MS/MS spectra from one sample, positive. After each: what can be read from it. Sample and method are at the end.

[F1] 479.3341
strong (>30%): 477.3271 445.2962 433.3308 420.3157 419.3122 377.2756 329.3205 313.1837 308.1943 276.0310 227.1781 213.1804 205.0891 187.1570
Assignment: Tentative composition C26H48NaO6+. It comes off at 545 s.

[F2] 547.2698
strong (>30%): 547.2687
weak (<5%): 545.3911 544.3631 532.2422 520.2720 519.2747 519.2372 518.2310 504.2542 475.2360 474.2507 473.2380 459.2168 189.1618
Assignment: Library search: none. No confident formula. Neutral losses: CO to 519.2747, C2H4 to 519.2372. It comes off at 552 s.

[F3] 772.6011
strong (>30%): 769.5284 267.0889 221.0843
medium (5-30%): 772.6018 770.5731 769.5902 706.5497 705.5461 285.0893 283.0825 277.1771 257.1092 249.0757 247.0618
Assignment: Tentative composition C45H83NNaO7+. This ion alone may not settle the call. It comes off at 653 s.

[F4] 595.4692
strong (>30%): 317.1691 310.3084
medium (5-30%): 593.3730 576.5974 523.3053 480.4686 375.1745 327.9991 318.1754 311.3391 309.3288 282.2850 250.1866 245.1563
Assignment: Tentative composition C37H64NaO4+. This ion alone may not settle the call. Some main peaks are unassigned, so the spectrum may be mixed. It comes off at 694 s.

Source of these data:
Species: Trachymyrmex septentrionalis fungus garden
Mass spectrometer: maXis
Study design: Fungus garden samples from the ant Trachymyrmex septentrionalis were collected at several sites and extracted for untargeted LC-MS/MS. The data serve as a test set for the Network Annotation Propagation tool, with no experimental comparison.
Method: C18 reversed phase, ESI, maXis Q-TOF
Material: fungus garden
Extract: dichloromethane/methanol
Project: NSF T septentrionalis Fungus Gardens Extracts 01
